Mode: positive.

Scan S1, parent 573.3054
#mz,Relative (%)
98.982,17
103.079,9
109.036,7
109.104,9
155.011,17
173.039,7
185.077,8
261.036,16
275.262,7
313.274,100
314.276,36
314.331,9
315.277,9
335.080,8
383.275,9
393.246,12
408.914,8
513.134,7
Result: A weak lead: LPI 16:0, C25H49O12P, [M+H]+. tR 389 s.
Fragment ions: m/z 393.246 C19H37O8+; m/z 383.275 C22H39O5+; m/z 313.274 C19H37O3+; m/z 261.036 C6H14O9P+

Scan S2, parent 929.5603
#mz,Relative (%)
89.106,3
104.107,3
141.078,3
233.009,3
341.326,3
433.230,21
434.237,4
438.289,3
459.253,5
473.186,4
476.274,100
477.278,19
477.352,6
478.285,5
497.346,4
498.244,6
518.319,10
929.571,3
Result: Ion formula probably C42H88N2NaO14P2+. tR 402 s.

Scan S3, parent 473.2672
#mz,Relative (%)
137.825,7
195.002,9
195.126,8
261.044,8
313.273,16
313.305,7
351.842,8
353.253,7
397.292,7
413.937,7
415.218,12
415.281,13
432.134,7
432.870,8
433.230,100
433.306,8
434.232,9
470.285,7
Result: Ion formula probably C22H43NaO7P+. This ion alone may not settle the call. tR 404 s.
Fragment ions: m/z 415.218 C19H37NaO6P+ (loss of C3H6O); m/z 313.273 C19H37O3+; m/z 195.002 C3H9NaO6P+

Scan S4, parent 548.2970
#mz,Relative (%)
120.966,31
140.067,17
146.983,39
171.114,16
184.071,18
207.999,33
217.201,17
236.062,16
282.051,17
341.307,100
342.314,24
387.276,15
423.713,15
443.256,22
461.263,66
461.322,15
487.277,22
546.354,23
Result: Ion formula probably C24H48NNaO9P+. tR 436 s.
Fragment ions: m/z 487.277 C23H45NaO7P+ (loss of CH3NO2); m/z 146.983 C4H4O4P+; m/z 140.067 C5H11NNaO2+

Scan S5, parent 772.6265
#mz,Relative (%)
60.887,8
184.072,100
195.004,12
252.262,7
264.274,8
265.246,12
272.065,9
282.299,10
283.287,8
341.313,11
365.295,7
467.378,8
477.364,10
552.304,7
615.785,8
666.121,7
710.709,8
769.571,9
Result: A weak lead: PC O-36:2, C44H86NO7P, [M+H]+. A better scan would help confirm this. tR 450 s.
Fragment ions: m/z 272.065 C11H15NO5P+; m/z 195.004 C5H8O6P+

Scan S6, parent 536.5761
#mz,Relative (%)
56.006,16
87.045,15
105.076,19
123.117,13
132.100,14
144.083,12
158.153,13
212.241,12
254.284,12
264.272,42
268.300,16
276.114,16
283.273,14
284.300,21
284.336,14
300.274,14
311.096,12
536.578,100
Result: Low-mass fragments fit 123.117 C9H15+, 87.045 C4H7O2+. No formula scored well. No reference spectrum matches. tR 566 s.

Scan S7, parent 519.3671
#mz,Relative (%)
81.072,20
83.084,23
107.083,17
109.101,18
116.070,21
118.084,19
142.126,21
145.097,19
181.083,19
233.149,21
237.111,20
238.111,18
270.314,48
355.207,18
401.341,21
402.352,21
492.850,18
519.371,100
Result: Low-mass fragments fit 116.070 C5H10NO2+, 109.101 C8H13+. No formula scored well. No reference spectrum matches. tR 575 s.

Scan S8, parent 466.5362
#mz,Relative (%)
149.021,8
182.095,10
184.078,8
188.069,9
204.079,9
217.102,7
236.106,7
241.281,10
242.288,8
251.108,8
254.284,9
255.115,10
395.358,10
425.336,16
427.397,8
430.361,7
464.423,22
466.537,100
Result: Ion formula probably C32H68N+. A better scan would help confirm this. tR 588 s.

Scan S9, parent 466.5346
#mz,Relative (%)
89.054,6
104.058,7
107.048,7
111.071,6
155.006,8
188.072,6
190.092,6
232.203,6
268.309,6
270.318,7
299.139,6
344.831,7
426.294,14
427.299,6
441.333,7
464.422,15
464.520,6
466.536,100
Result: Ion formula probably C32H68N+. tR 590 s.

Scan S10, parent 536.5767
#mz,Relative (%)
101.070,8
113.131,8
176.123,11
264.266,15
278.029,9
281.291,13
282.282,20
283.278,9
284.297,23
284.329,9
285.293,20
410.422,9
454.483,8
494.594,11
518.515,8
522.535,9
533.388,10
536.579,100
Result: Ion formula probably C36H74NO+. A better scan would help confirm this. tR 598 s.

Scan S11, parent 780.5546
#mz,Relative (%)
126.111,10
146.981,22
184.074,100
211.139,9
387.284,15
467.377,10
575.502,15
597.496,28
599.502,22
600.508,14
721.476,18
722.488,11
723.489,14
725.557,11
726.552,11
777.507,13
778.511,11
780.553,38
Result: Likely the lipid PC 36:5 (C44H78NO8P, [M+H]+). tR 615 s.
Fragment ions: m/z 780.553 C44H79NO8P+ precursor; m/z 723.489 C41H72O8P+ (loss of C3H7N); m/z 721.476 C41H70O8P+ (loss of C3H9N); m/z 599.502 C39H67O4+; m/z 575.502 C37H67O4+

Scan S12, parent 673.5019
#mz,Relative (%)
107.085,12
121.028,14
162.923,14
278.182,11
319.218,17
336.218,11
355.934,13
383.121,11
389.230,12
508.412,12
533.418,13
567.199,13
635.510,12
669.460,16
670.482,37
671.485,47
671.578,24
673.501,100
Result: Ion formula probably C39H70NaO7+. This ion alone may not settle the call. tR 615 s.

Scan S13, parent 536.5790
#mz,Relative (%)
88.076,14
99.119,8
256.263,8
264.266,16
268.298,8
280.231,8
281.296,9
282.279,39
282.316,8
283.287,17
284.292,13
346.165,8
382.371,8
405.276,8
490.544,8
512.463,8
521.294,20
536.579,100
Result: Ion formula probably C36H74NO+. A better scan would help confirm this. tR 628 s.

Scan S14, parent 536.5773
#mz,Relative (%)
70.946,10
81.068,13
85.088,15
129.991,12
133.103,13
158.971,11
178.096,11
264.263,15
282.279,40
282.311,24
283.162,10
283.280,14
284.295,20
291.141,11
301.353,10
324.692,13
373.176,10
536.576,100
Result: Ion formula probably C36H74NO+. A better scan would help confirm this. tR 629 s.

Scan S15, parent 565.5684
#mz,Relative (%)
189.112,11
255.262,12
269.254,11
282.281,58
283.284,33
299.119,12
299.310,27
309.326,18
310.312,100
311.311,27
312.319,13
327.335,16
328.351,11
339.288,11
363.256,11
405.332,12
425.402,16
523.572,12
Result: [M+H]+ of C36H72N2O2; a weak lead is N-[2-(hexadecanoylamino)ethyl]octadecanamide, CCCCCCCCCCCCCCCCCC(=O)NCCNC(=O)CCCCCCCCCCCCCCC or something close to it. A better scan would help confirm this. tR 633 s.
Fragment ions: m/z 327.335 C20H43N2O+; m/z 310.312 C20H40NO+; m/z 309.326 C20H41N2+; m/z 282.281 C18H36NO+
Possible structures for C36H72N2O2 [M+H]+ (probability): N-[2-(hexadecanoylamino)ethyl]octadecanamide, CCCCCCCCCCCCCCCCCC(=O)NCCNC(=O)CCCCCCCCCCCCCCC (0.69); not listed (0.31)

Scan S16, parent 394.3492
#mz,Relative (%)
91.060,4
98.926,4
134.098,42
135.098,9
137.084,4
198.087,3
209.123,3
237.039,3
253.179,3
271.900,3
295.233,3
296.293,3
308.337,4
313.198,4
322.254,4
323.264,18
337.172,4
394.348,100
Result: Composition C28H44N+; not identified further. A better scan would help confirm this. tR 635 s.

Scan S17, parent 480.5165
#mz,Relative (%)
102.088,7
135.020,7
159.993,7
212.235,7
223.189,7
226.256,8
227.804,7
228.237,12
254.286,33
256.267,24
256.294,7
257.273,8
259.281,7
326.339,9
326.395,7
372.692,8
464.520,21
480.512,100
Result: Ion formula probably C32H66NO+. A better scan would help confirm this. tR 643 s.

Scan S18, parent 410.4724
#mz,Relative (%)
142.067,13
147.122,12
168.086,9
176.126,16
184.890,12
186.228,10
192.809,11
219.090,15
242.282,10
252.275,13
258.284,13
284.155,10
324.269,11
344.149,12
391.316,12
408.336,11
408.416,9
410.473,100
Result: Ion formula probably C28H60N+. A better scan would help confirm this. Some main peaks are unassigned, so the spectrum may be mixed. tR 663 s.

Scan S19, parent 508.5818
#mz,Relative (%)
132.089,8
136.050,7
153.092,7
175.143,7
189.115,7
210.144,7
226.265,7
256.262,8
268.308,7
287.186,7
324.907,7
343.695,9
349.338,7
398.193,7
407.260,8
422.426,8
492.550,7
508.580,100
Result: Ion formula probably C35H74N+. A better scan would help confirm this. tR 663 s.

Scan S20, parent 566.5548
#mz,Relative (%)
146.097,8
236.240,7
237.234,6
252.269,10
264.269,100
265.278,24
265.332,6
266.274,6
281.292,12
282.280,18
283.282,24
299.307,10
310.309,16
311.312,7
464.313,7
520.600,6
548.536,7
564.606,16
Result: A weak lead: Cer 36:1;O2, C36H71NO3, [M+H]+. tR 663 s.
Fragment ions: m/z 548.536 C36H70NO2+ (loss of H2O); m/z 310.309 C20H40NO+; m/z 282.280 C18H36NO+; m/z 264.269 C18H34N+; m/z 252.269 C17H34N+; m/z 146.097 C10H12N+

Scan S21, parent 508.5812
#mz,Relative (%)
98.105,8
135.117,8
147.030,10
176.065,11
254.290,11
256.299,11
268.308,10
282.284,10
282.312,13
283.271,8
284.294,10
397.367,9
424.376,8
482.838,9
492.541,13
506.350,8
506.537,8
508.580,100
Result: Ion formula probably C35H74N+. tR 667 s.

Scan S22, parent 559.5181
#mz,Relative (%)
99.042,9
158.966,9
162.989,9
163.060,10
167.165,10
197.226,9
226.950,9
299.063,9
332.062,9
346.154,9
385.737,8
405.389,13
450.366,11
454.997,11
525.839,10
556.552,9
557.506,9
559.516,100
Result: Ion formula probably C34H68N2NaO2+. This ion alone may not settle the call. tR 670 s.

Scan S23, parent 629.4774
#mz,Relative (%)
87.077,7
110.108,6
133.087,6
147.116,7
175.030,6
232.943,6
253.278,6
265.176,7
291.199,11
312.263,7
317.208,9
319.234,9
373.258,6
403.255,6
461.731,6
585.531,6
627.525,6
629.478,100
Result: Ion formula probably C37H66NaO6+. This ion alone may not settle the call. tR 671 s.

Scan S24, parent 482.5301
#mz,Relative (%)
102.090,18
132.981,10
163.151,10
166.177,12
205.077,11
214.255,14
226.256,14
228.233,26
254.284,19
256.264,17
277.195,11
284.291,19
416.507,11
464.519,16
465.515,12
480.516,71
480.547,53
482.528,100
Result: Composition C32H68NO+; not identified further. A better scan would help confirm this. tR 675 s.

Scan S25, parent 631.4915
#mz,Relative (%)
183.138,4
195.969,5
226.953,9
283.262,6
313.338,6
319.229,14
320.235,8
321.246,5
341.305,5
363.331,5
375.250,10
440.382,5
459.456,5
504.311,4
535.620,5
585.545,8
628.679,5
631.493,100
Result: Ion formula probably C39H67O6+. A better scan would help confirm this. tR 705 s.

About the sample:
Organism listed for the study: Homo sapiens
Instrument: maXis
Preparation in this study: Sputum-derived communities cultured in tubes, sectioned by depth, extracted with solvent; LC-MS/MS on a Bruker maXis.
Run details: treatment: tobramycin; material: sputum culture section
Title: 3D WinCF Tubes
Repository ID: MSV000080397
